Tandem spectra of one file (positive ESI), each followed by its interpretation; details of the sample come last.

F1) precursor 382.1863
367.177:389 367.139:709 349.166:662 349.128:999 335.113:297 331.155:489 331.118:385 321.133:465[C17H21O6+ (C2H7NO lost)] 303.159:385[C18H23O4+ (CH5NO3 lost)] 303.123:490[C17H19O5+ (C2H9NO2 lost)] 289.107:293[C16H17O5+ (C3H11NO2 lost)] 285.149:289[C18H21O3+ (CH7NO4 lost)] 285.112:218[C17H17O4+ (C2H11NO3 lost)] 275.128:218[C16H19O4+ (C3H9NO3 lost)] 261.113:235[C15H17O4+ (C4H11NO3 lost)] 257.118:240[C16H17O3+ (C3H11NO4 lost)] 243.102:222 229.122:220[C15H17O2+ (C4H11NO5 lost)]
Call: Best ion formula, uncertain: C19H28NO7+. tR 5.1 min.

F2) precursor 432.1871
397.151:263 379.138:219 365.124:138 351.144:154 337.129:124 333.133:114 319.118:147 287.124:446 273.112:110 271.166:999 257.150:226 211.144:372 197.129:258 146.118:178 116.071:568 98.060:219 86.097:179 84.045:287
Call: Composition C19H30NO10+; not identified further. This scan alone may not settle the call. tR 4.6 min.

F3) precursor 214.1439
197.117:999[C11H17O3+ (NH3 lost)] 179.107:258[C11H15O2+ (H2O + NH3 lost)] 161.096:61[C11H13O+ (2 H2O + NH3 lost)] 135.117:150[C10H15+ (CH5NO3 lost)] 133.101:45[C10H13+ (CH7NO3 lost)] 116.071:36 107.086:54[C8H11+ (C3H9NO3 lost)]
Call: [M+NH4]+ of C11H16O3, probably Loliolide, CC1(C)CC(O)CC2(C)OC(=O)C=C12. tR 4.9 min.
Ranked candidates for C11H16O3 [M+NH4]+: Loliolide, CC1(C)CC(O)CC2(C)OC(=O)C=C12 (77%); 8-hydroxy-5,5-dimethyl-4-oxatricyclo[5.2.1.02,6]decan-3-one, CC1(C)OC(=O)C2C3CC(O)C(C3)C21 (7%); not listed (16%)

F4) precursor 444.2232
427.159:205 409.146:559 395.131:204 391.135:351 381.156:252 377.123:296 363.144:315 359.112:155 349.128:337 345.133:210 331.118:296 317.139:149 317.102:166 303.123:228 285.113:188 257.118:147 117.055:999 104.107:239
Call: Composition C21H34NO9+; not identified further. tR 5.1 min.

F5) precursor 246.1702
229.108:726 211.133:273[C12H19O3+ (H2O + NH3 lost)] 211.097:658 197.081:684 193.087:313 183.102:283[C10H15O3+ (C2H9NO lost)] 179.070:482 169.086:999[C9H13O3+ (C3H11NO lost)] 165.091:396[C10H13O2+ (C2H11NO2 lost)] 155.070:312 154.086:427 151.075:625[C9H11O2+ (C3H13NO2 lost)] 137.060:342 127.076:309[C7H11O2+ (C5H13NO2 lost)] 123.080:306[C8H11O+ (C4H13NO3 lost)] 109.065:301[C7H9O+ (C5H15NO3 lost)] 105.070:351[C8H9+ (C4H15NO4 lost)] 101.060:256[C5H9O2+ (C7H15NO2 lost)]
Call: Ion C12H24NO4+, likely [M+NH4]+ of C12H20O4; structure open. tR 4.3 min.

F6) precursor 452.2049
452.204:187[C19H35NO9P+ precursor] 434.195:83[C19H33NO8P+ (H2O lost)] 420.182:23 417.157:22 184.074:999[C5H15NO4P+] 163.076:60[C10H11O2+] 125.000:80[C2H6O4P+] 104.107:932[C5H14NO+] 86.097:200[C5H12N+]
Call: Best ion formula, uncertain: C19H35NO9P+. Likely class: Glycerophospholipids. tR 4.6 min.

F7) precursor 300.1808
283.154:348[C15H23O5+ (NH3 lost)] 283.117:999 268.119:339 265.143:756[C15H21O4+ (H2O + NH3 lost)] 265.107:872 251.092:406 247.134:439[C15H19O3+ (2 H2O + NH3 lost)] 247.096:324 240.123:339[C12H18NO4+ (C3H8O lost)] 237.113:621[C13H17O4+ (C2H9NO lost)] 223.097:466[C12H15O4+ (C3H11NO lost)] 219.102:575[C13H15O3+ (C2H11NO2 lost)] 208.096:268 205.123:312[C13H17O2+ (C2H9NO3 lost)] 205.086:649[C12H13O3+ (C3H13NO2 lost)] 191.107:413[C12H15O2+ (C3H11NO3 lost)] 177.091:502 163.076:271[C10H11O2+ (C5H15NO3 lost)]
Call: Composition C15H26NO5+; not identified further. tR 5.1 min.

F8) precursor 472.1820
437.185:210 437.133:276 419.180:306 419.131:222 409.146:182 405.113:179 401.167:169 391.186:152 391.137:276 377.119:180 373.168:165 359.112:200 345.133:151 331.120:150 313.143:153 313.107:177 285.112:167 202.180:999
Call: Composition C21H30NO11+; not identified further. tR 4.8 min.

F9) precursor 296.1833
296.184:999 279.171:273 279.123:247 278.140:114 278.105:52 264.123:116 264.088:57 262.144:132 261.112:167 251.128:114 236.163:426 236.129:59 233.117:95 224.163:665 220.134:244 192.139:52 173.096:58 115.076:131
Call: Ion C14H27NNaO4+, likely [M+Na]+ of C14H27NO4; structure open. tR 4.9 min.

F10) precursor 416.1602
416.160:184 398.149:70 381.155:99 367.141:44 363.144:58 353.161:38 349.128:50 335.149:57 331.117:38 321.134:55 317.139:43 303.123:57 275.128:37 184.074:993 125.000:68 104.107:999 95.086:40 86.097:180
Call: Low-mass fragments fit 104.107 C5H14NO+, 86.097 C5H12N+. Possible markers: 104.107 (choline). Tentative formulas, best first: C15H32NO8P2+ (94% of fragment height); C20H28NNaO5P+ (94% of fragment height). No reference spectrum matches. tR 5.2 min.

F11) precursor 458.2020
423.172:174 423.123:70 405.157:173 391.143:80 387.143:72 377.163:145 377.117:76 363.147:87 363.106:77 359.149:105[C20H23O6+ (CH9NO4 lost)] 345.133:102[C19H21O6+ (C2H11NO4 lost)] 331.154:65[C19H23O5+ (C2H9NO5 lost)] 317.139:75[C18H21O5+ (C3H11NO5 lost)] 299.128:89[C18H19O4+ (C3H13NO6 lost)] 285.112:61 202.180:999[C11H24NO2+] 142.159:84 97.028:69[C5H5O2+]
Call: Best ion formula, uncertain: C21H32NO10+. tR 4.8 min.

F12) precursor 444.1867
427.160:364[C20H27O10+ (NH3 lost)] 409.145:999 395.132:458 391.184:363[C17H29NO9+•] 391.135:571 381.154:422[C19H25O8+ (CH5NO2 lost)] 377.121:659 363.144:588[C19H23O7+ (CH7NO3 lost)] 349.129:552[C18H21O7+ (C2H9NO3 lost)] 345.133:363[C19H21O6+ (CH9NO4 lost)] 331.118:457[C18H19O6+ (C2H11NO4 lost)] 317.139:365[C18H21O5+ (C2H9NO5 lost)] 317.102:420[C17H17O6+ (C3H13NO4 lost)] 303.123:369[C17H19O5+ (C3H11NO5 lost)] 289.107:364 285.112:357[C17H17O4+ (C3H13NO6 lost)] 261.112:310[C15H17O4+ (C5H13NO6 lost)] 257.118:310
Call: Composition C20H30NO10+; not identified further. tR 5.3 min.

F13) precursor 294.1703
294.171:999[C16H24NO4+ precursor] 276.160:277[C16H22NO3+ (H2O lost)] 276.124:284 262.145:130 262.108:175 258.149:169[C16H20NO2+ (2 H2O lost)] 248.166:175 248.127:89 234.112:103 185.081:83[C9H13O4+ (C7H11N lost)] 150.091:124[C9H12NO+ (C7H12O3 lost)] 138.091:81[C8H12NO+ (C8H12O3 lost)] 135.081:88[C9H11O+ (C7H13NO3 lost)] 125.060:81[C7H9O2+ (C9H15NO2 lost)] 111.044:123[C6H7O2+ (C10H17NO2 lost)] 109.065:100[C7H9O+ (C9H15NO3 lost)] 107.086:99[C8H11+ (C8H13NO4 lost)] 93.070:108[C7H9+]
Call: Composition C16H24NO4+; not identified further. tR 4.3 min.

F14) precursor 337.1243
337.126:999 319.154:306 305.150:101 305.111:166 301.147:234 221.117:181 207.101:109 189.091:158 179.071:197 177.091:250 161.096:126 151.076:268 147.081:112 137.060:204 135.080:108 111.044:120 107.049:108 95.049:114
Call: Mass differences fit HCl to 301.147. Low-mass fragments fit 151.076 C9H11O2+, 137.060 C8H9O2+, 135.080 C9H11O+, 111.044 C6H7O2+, 107.049 C7H7O+, 95.049 C6H7O+. No confident formula. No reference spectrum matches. tR 4.6 min.

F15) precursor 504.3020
487.276:34 184.074:34 177.112:64[C8H17O4+ (piece *CCOCCOCCOCCO)] 161.081:106[C7H13O4+] 133.086:264[C6H13O3+ (piece *CCOCCOCCO)] 117.055:999[C5H9O3+] 89.060:366[C4H9O2+ (piece *CCOCCO)] 87.044:51[C4H7O2+]
Call: [M+NH4]+ of C21H42O12, probably COC(=O)COCCOCCOCCOCCOCCOCCOCCOCCOCCO. Likely class: Carboxylic acids and derivatives. tR 4.6 min.
Ranked candidates for C21H42O12 [M+NH4]+: COC(=O)COCCOCCOCCOCCOCCOCCOCCOCCOCCO (78%); not listed (22%)

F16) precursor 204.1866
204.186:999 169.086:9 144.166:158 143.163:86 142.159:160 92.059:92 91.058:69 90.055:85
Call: Mass differences fit C2H4O2 to 144.166. No confident formula. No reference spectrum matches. tR 4.8 min.

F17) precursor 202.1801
202.180:999[C11H24NO2+ precursor] 142.159:421[C9H20N+ (C2H4O2 lost)] 90.055:238[C3H8NO2+ (C8H16 lost)]
Call: Ion C11H24NO2+, likely [M+H]+ of C11H23NO2; structure open. Likely class: Carboxylic acids and derivatives. tR 4.8 min.

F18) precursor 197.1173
197.117:999[C11H17O3+ precursor] 179.107:839[C11H15O2+ (H2O lost)] 161.096:236[C11H13O+ (2 H2O lost)] 155.107:687[C9H15O2+ (C2H2O lost)] 153.139:159 137.096:303[C9H13O+ (C2H4O2 lost)] 137.060:286[C8H9O2+ (C3H8O lost)] 135.117:383[C10H15+ (CH2O3 lost)] 133.101:274[C10H13+ (CH2O2 + H2O lost)] 119.086:204[C9H11+ (C2H6O3 lost)] 109.101:513[C8H13+ (C3H4O3 lost)] 109.065:219[C7H9O+ (C4H8O2 lost)] 107.086:367[C8H11+ (C3H6O3 lost)] 105.070:151[C8H9+ (C3H8O3 lost)] 95.049:144[C6H7O+ (C5H10O2 lost)] 93.070:172[C7H9+ (C4H8O3 lost)] 91.054:164[C7H7+ (C4H10O3 lost)] 81.070:158[C6H9+ (C5H8O3 lost)]
Call: Tentatively Loliolide, CC1(C)CC(O)CC2(C)OC(=O)C=C12 (C11H16O3, [M+H]+). tR 5.3 min.
Ranked candidates for C11H16O3 [M+H]+: Loliolide, CC1(C)CC(O)CC2(C)OC(=O)C=C12 (53%); 2-acetyl-4,4,6-trimethylcyclohexane-1,3-dione, CC(=O)C1C(=O)C(C)CC(C)(C)C1=O (3%); not listed (44%)

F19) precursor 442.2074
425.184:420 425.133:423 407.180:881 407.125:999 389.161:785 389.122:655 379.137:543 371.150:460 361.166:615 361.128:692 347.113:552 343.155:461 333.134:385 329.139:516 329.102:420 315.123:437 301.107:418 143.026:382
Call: Ion C21H32NO9+, likely [M+NH4]+ of C21H28O9; structure open. tR 4.9 min.

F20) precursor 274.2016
274.201:999[C14H28NO4+ precursor] 257.139:55 239.128:111 221.117:69 214.180:507[C12H24NO2+ (C2H4O2 lost)] 207.066:48 193.123:90[C12H17O2+ (C2H11NO2 lost)] 167.107:66 162.076:83[C6H12NO4+ (C8H16 lost)] 144.081:71[C10H10N+ (C4H18O4 lost)] 142.159:215[C9H20N+ (C5H8O4 lost)] 121.101:44[C9H13+ (C5H15NO4 lost)] 116.071:304[C5H10NO2+ (C9H18O2 lost)] 113.060:60[C6H9O2+ (C8H19NO2 lost)] 111.081:46[C7H11O+ (C7H17NO3 lost)] 109.101:50[C8H13+ (C6H15NO4 lost)] 107.086:44[C8H11+ (C6H17NO4 lost)] 102.055:180[C4H8NO2+ (C10H20O2 lost)]
Call: Ion C14H28NO4+, likely [M+H]+ of C14H27NO4; structure open. Likely class: Carboxylic acids and derivatives. tR 5.0 min.
Ranked candidates for C14H27NO4 [M+H]+: 3-[2-carboxyethyl(octyl)amino]propanoic acid, CCCCCCCCN(CCC(=O)O)CCC(=O)O (14%); not listed (86%)

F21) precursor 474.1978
439.158:424 425.144:271[C20H25O10+ (CH7NO lost)] 421.143:297 407.131:275 393.153:294 389.121:196 379.142:348 361.129:228[C19H21O7+ (C2H11NO4 lost)] 333.134:216[C18H21O6+ (C3H11NO5 lost)] 319.118:215 315.123:205[C18H19O5+ (C3H13NO6 lost)] 273.112:200 184.074:292[C9H12O4+•] 177.113:207[C8H17O4+] 133.086:552[C6H13O3+] 103.039:778[C4H7O3+] 89.060:999[C4H9O2+] 87.044:348[C4H7O2+]
Call: Best ion formula, uncertain: C21H32NO11+. tR 5.3 min.

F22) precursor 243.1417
211.086:185 207.102:38 179.107:50[C11H15O2+ (C2H8S lost)] 169.086:77 165.091:35 151.076:33 149.096:999[C10H13O+ (C3H10OS lost)] 147.081:50[C10H11O+ (C3H12OS lost)] 131.086:518[C10H11+ (C3H12O2S lost)] 123.080:36 121.101:865[C9H13+ (C4H10O2S lost)] 119.086:92[C9H11+ (C4H12O2S lost)] 107.086:948[C8H11+ (C5H12O2S lost)] 105.070:196[C8H9+ (C5H14O2S lost)] 95.049:33 93.070:558[C7H9+ (C6H14O2S lost)] 91.054:114[C7H7+ (C6H16O2S lost)] 79.055:435[C6H7+ (C7H16O2S lost)]
Call: Best ion formula, uncertain: C13H23O2S+. tR 4.4 min.

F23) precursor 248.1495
199.097:959[C10H15O4+ (CH7NO lost)] 181.086:81[C10H13O3+ (CH9NO2 lost)] 171.102:80[C9H15O3+ (C2H7NO2 lost)] 163.076:67[C10H11O2+ (CH11NO3 lost)] 155.070:32 153.091:163[C9H13O2+ (C2H9NO3 lost)] 141.055:999 139.075:21 125.096:121[C8H13O+ (C3H9NO4 lost)] 113.096:22 111.081:38 109.065:306[C7H9O+ (C4H13NO4 lost)] 107.086:73[C8H11+ (C3H11NO5 lost)] 97.065:500[C6H9O+ (C5H13NO4 lost)] 83.086:374[C6H11+ (C5H11NO5 lost)]
Call: Ion C11H22NO5+, likely [M+NH4]+ of C11H18O5; structure open. tR 4.7 min.

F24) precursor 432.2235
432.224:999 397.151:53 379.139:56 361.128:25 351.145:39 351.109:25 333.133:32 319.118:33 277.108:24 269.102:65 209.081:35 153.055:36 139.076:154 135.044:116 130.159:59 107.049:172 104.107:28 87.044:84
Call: Likely calcium adduct ion: CaC14H38N3O9+. tR 4.4 min.

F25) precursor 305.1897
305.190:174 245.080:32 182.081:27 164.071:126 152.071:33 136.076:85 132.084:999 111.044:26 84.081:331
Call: Tentative formulas, best first: C14H29N2O3S+ (72% of fragment height). Top candidate: [M+H]+ of C14H28N2O3S. If C14H29N2O3S+: assigned ions: 164.071 C9H10NO2+, 136.076 C8H10NO+, 132.084 C6H14NS+, 84.081 C5H10N+. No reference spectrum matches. tR 4.7 min.

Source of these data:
Source given for the study: Ocean Environmental Samples
Instrument: Q Exactive
Study design: Environmental ocean samples collected (EcoHAB, MBARI) were profiled by untargeted LC-MS on a Q Exactive. Domoic acid and related toxin standards, blanks and QC runs were included. No experimental comparison is designed.
Method: Q Exactive
Data set: 220420 EcoHABMBARI0421 EnvMetabOrbi
